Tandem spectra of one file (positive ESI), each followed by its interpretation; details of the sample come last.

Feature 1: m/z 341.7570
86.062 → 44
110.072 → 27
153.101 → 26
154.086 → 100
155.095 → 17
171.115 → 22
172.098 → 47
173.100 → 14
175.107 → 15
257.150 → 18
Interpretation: By mass alone: 86.062 C4H8NO+. No confident formula. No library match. Observed at 389 s.

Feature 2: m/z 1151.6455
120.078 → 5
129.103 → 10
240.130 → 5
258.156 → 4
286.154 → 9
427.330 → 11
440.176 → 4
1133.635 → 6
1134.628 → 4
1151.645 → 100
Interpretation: Mass differences fit NH3 to 1134.628, H2O to 1133.635. No confident formula. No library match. Observed at 346 s.

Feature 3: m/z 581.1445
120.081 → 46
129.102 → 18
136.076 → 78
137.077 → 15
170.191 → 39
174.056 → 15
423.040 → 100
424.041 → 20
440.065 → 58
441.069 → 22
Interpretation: [M+H]+ of C27H28N6O3S3; a weak lead is Bathiapeptide A2, CCC(C)C1NC(=O)C(Cc2ccccc2)NC(=O)c2csc(n2)-c2csc(n2)-c2csc(n2)C(C)NC1=O or something close to it. Likely class: Carboxylic acids and derivatives. This scan alone may not settle the call. (p = 0.50). Observed at 330 s.
Assigned peaks: 120.081 = C8H10N+; 129.102 = C6H13N2O+; 136.076 = C8H10NO+; 174.056 = C10H8NO2+
Possible structures for C27H28N6O3S3 [M+H]+ (probability): Bathiapeptide A2, CCC(C)C1NC(=O)C(Cc2ccccc2)NC(=O)c2csc(n2)-c2csc(n2)-c2csc(n2)C(C)NC1=O 0.25; none of these 0.75

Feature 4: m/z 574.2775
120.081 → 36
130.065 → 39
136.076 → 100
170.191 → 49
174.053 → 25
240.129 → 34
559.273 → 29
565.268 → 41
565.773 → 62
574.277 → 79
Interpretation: By mass alone: 170.191 C11H24N+. No confident formula. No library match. Observed at 330 s.

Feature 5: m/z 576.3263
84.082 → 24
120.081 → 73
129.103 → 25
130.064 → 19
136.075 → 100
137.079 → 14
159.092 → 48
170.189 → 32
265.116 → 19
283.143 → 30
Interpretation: By mass alone: 170.189 C11H24N+, 84.082 C5H10N+. No confident formula. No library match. Observed at 346 s.

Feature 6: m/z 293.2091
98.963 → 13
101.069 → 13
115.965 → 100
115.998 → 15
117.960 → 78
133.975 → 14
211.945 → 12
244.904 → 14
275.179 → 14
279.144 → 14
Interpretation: By mass alone: 101.069 C4H9N2O+. No confident formula. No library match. Observed at 793 s.

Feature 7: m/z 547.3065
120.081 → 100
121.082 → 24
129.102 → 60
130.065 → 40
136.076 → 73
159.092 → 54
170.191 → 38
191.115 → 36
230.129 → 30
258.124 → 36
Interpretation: By mass alone: 170.191 C11H24N+. No confident formula. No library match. Observed at 345 s.

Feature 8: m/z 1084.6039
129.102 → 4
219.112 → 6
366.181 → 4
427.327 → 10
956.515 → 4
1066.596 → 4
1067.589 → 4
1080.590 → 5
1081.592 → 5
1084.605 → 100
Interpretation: Mass differences fit H2O to 1066.596. No confident formula. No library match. Observed at 335 s.

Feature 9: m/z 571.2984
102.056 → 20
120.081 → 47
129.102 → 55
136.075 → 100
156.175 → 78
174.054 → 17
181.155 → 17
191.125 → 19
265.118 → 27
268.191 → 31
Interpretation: By mass alone: 156.175 C10H22N+, 102.056 C4H8NO2+. No confident formula. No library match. Observed at 318 s.

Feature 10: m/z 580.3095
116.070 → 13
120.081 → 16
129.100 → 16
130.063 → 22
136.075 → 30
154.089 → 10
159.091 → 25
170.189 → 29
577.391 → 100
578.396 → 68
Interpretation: By mass alone: 170.189 C11H24N+, 116.070 C5H10NO2+. No confident formula. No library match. Observed at 342 s.

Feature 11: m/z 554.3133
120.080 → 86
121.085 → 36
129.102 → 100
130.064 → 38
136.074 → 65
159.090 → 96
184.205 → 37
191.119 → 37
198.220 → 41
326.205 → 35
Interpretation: No confident formula. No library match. Observed at 358 s.

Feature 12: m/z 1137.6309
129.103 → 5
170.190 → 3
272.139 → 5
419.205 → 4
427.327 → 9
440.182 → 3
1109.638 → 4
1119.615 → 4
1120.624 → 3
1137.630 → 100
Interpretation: Mass differences fit H2O to 1119.615, CO to 1109.638. By mass alone: 170.190 C11H24N+. No confident formula. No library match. Observed at 343 s.

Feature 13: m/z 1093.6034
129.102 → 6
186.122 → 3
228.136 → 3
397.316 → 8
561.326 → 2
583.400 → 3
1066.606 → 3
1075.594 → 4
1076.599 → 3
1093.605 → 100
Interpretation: Mass differences fit H2O to 1075.594. No confident formula. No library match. Observed at 344 s.

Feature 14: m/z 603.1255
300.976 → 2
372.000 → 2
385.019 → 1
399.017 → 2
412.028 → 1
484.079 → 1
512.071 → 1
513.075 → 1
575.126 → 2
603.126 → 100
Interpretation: Composition C27H28N6NaO3S3+; not identified further. Likely class: Carboxylic acids and derivatives. This ion alone may not settle the call. (p = 0.96). Observed at 323 s.
Assigned peaks: 512.071 = C26H18N5OS3+ loss of CH10NNaO2; 603.126 = C27H28N6NaO3S3+ (precursor)

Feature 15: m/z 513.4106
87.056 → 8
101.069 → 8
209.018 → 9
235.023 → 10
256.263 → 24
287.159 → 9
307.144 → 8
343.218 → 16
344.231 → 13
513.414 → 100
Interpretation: By mass alone: 101.069 C4H9N2O+, 87.056 C3H7N2O+. No confident formula. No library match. Observed at 720 s.

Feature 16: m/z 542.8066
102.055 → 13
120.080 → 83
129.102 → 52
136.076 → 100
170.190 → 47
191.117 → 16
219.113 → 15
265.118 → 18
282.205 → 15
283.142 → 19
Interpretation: By mass alone: 170.190 C11H24N+, 102.055 C4H8NO2+. No confident formula. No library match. Observed at 334 s.

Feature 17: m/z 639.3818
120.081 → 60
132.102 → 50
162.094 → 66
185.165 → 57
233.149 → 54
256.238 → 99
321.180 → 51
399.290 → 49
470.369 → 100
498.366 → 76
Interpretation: Mass differences fit C2H8NO4P to 498.366. No confident formula. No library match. Observed at 347 s.

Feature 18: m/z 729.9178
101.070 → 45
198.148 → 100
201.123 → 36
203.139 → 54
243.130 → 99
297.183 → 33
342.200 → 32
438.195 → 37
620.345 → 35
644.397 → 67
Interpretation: By mass alone: 101.070 C4H9N2O+. No confident formula. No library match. Observed at 383 s.

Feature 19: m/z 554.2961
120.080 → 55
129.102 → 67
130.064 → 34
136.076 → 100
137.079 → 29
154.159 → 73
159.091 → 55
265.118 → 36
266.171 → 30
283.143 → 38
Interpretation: By mass alone: 154.159 C10H20N+. No confident formula. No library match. Observed at 317 s.

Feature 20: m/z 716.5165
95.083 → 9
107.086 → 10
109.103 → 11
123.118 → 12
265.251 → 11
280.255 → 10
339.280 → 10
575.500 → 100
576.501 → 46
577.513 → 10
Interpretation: Probably PE 34:2, C39H74NO8P, as [M+H]+. (p = 0.74). Observed at 595 s.
Assigned peaks: 107.086 = C8H11+; 109.103 = C8H13+; 123.118 = C9H15+; 265.251 = C18H33O+; 575.500 = C37H67O4+ loss of C2H8NO4P

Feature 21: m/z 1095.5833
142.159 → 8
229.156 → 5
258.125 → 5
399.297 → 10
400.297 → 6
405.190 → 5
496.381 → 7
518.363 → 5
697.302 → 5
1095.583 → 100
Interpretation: By mass alone: 142.159 C9H20N+. No confident formula. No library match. Observed at 317 s.

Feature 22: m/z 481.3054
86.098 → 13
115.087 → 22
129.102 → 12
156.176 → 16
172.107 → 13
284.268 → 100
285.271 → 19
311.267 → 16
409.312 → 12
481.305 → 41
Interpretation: By mass alone: 156.176 C10H22N+, 115.087 C5H11N2O+, 86.098 C5H12N+. No confident formula. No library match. Observed at 309 s.

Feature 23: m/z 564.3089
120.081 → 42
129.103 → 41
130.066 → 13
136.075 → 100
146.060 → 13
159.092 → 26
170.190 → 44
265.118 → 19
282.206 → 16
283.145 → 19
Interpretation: By mass alone: 170.190 C11H24N+. No confident formula. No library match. Observed at 334 s.

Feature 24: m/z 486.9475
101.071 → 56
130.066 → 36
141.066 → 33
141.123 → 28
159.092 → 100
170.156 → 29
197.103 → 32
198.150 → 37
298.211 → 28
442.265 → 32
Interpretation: By mass alone: 170.156 C10H20NO+, 101.071 C4H9N2O+. No confident formula. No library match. Observed at 412 s.

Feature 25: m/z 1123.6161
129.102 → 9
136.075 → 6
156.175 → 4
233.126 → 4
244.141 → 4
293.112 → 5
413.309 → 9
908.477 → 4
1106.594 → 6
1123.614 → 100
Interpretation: Mass differences fit NH3 to 1106.594. By mass alone: 156.175 C10H22N+. No confident formula. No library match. Observed at 333 s.

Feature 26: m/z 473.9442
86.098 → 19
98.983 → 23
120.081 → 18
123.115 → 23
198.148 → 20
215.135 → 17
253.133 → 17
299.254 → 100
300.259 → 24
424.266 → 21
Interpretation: By mass alone: 86.098 C5H12N+. No confident formula. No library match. Observed at 368 s.

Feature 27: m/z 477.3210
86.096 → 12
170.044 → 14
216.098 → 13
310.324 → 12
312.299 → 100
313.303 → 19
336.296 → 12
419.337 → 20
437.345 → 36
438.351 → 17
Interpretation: By mass alone: 86.096 C5H12N+. No confident formula. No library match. Observed at 331 s.

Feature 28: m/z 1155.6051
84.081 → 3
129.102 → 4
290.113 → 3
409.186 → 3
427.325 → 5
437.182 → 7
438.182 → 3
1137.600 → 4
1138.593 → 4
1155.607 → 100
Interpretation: Mass differences fit H2O to 1137.600. By mass alone: 84.081 C5H10N+. No confident formula. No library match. Observed at 328 s.

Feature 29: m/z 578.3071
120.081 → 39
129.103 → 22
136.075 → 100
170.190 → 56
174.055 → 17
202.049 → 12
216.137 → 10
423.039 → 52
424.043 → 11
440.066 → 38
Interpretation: By mass alone: 170.190 C11H24N+. No confident formula. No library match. Observed at 329 s.

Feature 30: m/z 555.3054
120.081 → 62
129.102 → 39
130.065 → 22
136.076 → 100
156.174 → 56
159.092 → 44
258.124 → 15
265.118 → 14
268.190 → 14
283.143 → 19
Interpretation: By mass alone: 156.174 C10H22N+. No confident formula. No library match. Observed at 326 s.

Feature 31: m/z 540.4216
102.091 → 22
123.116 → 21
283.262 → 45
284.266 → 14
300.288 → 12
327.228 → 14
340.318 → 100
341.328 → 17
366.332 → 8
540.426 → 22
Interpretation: C31H58NO6+; most likely C31H57NO6 as [M+H]+. No structure assigned. Likely class: Fatty Acyls. (p = 0.75). Observed at 448 s.
Assigned peaks: 102.091 = C5H12NO+; 123.116 = C9H15+; 283.262 = C18H35O2+; 300.288 = C18H38NO2+; 340.318 = C21H42NO2+; 540.426 = C31H58NO6+ (precursor)
Possible structures for C31H57NO6 [M+H]+ (probability): CCCCCCCCCCCCCCCC(=O)OCCN1C(C)(C)CC(OC(=O)CCC(=O)O)CC1(C)C (in silico) 0.23; none of these 0.77

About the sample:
Source given for the study: environmental samples
Mass spectrometer: maXis
Preparation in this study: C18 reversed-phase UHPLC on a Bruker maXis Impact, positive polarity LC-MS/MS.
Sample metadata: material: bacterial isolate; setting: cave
Dataset: Cave Bacteria Metabolic Profiling
